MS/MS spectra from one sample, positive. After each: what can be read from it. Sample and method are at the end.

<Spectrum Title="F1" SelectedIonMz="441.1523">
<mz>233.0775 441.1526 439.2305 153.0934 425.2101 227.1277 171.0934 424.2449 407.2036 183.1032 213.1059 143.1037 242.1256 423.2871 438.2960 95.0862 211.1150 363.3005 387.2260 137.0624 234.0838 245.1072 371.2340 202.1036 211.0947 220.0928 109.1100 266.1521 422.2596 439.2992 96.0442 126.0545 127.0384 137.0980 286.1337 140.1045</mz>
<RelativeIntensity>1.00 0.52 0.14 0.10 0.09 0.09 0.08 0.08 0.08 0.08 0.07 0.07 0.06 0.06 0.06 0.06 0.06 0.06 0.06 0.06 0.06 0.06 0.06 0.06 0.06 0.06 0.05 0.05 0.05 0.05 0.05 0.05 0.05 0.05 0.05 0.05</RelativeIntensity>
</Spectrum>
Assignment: Fragment formulas: 233.0775 C11H14NaO4+, 227.1277 C12H19O4+, 211.0947 C11H15O4+, 95.0862 C7H11+. Best ion formula, uncertain: C22H26NaO8+. (p = 0.87). RT 3.7 min.

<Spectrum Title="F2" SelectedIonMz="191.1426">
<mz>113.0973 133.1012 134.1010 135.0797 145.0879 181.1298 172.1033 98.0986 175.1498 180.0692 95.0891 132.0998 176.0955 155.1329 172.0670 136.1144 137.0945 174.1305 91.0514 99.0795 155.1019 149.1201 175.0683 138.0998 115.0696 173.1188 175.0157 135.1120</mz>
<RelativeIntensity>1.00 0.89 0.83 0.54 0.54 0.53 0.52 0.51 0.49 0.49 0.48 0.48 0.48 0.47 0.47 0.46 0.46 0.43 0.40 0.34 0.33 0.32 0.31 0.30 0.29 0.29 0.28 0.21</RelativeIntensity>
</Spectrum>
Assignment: Mass differences fit C4H8 to 135.0797. Best ion formula, uncertain: C13H19O+. A better scan would help confirm this. Some main peaks are unassigned, so the spectrum may be mixed. RT 3.6 min.

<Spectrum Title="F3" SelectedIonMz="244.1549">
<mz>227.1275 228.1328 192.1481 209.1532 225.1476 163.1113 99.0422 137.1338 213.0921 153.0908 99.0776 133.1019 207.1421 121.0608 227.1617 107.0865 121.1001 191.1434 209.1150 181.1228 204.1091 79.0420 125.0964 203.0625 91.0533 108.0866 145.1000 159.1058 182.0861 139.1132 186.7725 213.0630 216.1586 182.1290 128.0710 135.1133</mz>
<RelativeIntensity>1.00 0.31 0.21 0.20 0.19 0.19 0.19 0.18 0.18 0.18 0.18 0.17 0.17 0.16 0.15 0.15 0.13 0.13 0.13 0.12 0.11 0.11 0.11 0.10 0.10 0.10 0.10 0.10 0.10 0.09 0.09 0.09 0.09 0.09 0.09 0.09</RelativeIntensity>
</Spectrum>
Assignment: Mass differences fit NH3 to 227.1275, C3H9NO2 to 153.0908. Composition C12H22NO4+; not identified further. RT 3.7 min.

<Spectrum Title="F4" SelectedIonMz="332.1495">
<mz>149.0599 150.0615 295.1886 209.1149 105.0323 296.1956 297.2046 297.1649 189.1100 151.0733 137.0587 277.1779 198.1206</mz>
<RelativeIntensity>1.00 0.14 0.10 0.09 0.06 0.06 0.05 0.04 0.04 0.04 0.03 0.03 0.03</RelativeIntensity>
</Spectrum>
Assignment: Best ion formula, uncertain: C18H22NO5+. (p = 0.89). RT 3.9 min.

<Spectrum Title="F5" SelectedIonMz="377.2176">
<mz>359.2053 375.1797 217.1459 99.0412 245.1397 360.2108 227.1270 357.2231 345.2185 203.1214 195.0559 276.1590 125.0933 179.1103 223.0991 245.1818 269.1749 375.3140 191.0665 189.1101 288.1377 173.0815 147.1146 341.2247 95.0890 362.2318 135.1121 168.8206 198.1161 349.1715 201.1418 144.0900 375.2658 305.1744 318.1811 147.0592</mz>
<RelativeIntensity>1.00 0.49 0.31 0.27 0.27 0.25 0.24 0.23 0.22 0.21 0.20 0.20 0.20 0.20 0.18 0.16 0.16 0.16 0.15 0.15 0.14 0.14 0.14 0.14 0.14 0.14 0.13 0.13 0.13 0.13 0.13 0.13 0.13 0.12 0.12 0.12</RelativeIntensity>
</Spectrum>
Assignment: Mass differences fit H2O to 359.2053. By mass alone: 135.1121 C5H15N2O2+. RT 3.8 min.

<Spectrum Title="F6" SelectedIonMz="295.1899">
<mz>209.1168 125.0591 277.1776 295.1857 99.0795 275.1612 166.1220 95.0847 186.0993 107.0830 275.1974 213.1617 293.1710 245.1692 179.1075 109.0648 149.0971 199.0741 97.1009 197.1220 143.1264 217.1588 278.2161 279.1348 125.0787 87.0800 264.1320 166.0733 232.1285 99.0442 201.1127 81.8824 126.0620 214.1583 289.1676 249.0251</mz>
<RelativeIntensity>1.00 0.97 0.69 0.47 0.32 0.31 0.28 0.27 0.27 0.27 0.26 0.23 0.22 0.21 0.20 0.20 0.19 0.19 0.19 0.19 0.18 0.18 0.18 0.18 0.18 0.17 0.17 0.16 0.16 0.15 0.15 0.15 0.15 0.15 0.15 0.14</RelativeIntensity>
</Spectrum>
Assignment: Mass differences fit H2O to 277.1776. Best ion formula, uncertain: C17H27O4+. RT 3.9 min.

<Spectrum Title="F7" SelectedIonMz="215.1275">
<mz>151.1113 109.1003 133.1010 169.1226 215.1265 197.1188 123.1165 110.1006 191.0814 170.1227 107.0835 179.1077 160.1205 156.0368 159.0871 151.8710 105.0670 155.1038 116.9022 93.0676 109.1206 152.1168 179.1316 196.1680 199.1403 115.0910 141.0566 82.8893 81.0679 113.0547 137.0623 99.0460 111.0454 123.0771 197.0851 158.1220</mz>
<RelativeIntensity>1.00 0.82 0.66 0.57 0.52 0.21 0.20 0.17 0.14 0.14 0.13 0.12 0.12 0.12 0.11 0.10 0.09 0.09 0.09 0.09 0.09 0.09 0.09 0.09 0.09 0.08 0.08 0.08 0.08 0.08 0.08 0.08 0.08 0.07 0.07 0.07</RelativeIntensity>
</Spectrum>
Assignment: Mass differences fit CH2O2 + H2O to 151.1113. Assigned ions: 151.1113 C10H15O+, 109.1003 C8H13+. Ion C11H19O4+, likely [M+H]+ of C11H18O4; structure open. (p = 0.77). RT 3.8 min.

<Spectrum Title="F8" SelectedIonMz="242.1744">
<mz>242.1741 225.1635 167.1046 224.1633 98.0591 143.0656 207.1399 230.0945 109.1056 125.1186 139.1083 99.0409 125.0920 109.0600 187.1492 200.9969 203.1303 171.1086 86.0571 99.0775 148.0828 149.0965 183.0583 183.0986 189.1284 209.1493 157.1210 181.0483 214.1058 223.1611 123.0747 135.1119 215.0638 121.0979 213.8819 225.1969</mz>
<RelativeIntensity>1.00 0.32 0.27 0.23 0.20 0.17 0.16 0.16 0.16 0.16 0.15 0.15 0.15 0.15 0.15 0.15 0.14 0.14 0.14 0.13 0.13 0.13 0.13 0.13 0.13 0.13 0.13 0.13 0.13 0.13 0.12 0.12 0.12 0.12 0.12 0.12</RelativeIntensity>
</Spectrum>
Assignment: Mass differences fit H2O to 224.1633. Best ion formula, uncertain: C13H24NO3+. A better scan would help confirm this. Some main peaks are unassigned, so the spectrum may be mixed. RT 3.9 min.

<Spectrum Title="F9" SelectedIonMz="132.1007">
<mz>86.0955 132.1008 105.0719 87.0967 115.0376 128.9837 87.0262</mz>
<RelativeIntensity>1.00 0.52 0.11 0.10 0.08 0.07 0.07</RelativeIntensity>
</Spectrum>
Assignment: Mass differences fit CH2O2 to 86.0955. By mass alone: 86.0955 C5H12N+. RT 3.9 min.

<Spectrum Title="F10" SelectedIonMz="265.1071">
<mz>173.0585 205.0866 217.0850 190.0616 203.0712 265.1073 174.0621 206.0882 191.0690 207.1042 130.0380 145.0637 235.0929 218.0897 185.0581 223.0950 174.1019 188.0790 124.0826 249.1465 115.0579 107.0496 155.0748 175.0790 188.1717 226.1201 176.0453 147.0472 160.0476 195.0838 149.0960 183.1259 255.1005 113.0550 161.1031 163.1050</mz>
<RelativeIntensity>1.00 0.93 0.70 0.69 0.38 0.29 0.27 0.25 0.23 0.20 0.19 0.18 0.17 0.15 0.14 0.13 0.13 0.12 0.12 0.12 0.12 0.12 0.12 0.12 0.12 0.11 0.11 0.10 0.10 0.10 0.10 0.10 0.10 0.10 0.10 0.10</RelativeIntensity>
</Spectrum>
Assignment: Mass differences fit C2H2O to 223.0950. Composition C14H17O5+; not identified further. A better scan would help confirm this. RT 3.7 min.

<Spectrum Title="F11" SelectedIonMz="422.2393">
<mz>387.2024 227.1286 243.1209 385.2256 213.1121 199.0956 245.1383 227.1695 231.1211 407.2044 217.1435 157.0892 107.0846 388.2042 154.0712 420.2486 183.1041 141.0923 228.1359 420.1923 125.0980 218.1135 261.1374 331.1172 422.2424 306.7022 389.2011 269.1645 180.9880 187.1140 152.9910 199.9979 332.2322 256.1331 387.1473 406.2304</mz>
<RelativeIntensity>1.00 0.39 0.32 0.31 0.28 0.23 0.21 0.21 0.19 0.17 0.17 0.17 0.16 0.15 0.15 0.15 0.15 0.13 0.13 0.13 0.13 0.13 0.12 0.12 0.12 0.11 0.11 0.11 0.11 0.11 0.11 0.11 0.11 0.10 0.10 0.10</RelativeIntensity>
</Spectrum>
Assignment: Best ion formula, uncertain: C19H36NO9+. This ion alone may not settle the call. RT 4.0 min.

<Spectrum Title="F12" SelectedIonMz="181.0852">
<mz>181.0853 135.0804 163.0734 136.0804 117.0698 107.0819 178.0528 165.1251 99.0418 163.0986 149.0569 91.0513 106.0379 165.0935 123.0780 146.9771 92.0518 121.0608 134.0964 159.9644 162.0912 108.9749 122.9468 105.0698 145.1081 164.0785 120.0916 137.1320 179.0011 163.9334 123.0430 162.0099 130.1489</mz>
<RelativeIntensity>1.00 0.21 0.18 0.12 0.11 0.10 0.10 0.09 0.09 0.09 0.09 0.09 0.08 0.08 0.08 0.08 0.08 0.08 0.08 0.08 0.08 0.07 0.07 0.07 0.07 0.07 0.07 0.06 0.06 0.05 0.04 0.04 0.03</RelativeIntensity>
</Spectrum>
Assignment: Mass differences fit H2O to 163.0734. Fragments: 135.0804 C9H11O+, 123.0430 C7H7O2+, 117.0698 C9H9+, 105.0698 C8H9+. Best ion formula, uncertain: C10H13O3+. RT 3.8 min.

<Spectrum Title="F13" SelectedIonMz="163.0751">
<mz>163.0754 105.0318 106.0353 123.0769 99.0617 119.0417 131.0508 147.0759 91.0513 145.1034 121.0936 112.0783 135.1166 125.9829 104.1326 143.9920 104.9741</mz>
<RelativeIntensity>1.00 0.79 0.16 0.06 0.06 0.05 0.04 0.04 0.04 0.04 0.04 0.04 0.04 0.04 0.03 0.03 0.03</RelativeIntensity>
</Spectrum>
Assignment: Composition C10H11O2+; not identified further. A better scan would help confirm this. RT 4.0 min.

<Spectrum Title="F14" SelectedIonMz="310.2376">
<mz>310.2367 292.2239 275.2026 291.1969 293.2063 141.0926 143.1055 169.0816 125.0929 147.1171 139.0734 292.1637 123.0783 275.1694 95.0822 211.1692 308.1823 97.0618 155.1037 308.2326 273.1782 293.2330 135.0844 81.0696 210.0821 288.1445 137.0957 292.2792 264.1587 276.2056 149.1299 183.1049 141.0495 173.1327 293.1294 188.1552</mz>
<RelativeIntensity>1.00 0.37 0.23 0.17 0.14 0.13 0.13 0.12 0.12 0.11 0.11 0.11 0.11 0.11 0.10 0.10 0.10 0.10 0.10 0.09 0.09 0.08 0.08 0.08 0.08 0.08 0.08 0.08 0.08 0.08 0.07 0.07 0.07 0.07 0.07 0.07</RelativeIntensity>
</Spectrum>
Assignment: Best ion formula, uncertain: C18H32NO3+. RT 3.7 min.

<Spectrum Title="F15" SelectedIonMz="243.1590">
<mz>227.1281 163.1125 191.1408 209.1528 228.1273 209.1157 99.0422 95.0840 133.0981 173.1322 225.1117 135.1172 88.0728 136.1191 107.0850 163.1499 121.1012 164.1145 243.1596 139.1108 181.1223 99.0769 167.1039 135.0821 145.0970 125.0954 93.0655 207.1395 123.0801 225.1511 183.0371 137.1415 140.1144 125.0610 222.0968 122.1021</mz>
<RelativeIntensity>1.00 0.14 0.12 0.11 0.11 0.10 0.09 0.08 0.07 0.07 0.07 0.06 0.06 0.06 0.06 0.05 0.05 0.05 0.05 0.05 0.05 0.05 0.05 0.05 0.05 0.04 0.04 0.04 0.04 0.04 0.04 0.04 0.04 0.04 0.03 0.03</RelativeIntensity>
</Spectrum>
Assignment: Fragments: 227.1281 C12H19O4+, 209.1157 C12H17O3+, 139.1108 C9H15O+, 135.1172 C10H15+, 121.1012 C9H13+, 107.0850 C8H11+. Best ion formula, uncertain: C13H23O4+. (p = 0.54). RT 3.7 min.

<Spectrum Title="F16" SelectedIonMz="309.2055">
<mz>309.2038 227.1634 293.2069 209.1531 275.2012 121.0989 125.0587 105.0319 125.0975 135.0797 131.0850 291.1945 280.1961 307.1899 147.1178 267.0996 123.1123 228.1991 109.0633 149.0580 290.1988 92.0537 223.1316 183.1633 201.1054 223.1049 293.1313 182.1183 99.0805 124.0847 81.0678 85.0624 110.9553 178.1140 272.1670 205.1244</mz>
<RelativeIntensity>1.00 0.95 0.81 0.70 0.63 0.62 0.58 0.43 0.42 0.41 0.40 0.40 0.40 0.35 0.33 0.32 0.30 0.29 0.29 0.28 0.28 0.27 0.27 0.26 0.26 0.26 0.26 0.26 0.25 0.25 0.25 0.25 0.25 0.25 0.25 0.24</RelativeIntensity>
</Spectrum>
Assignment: Mass differences fit H2O to 291.1945. Best ion formula, uncertain: C18H29O4+. Some main peaks are unassigned, so the spectrum may be mixed. RT 4.1 min.

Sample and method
Organism or sample type: Homo sapiens
Mass spectrometer: maXis
Preparation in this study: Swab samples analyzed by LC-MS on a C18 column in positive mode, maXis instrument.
Material: swab, mouth
Method: C18 column, positive mode, maXis
Dataset: Surferbiome London
Keywords: surferbiome, american gut
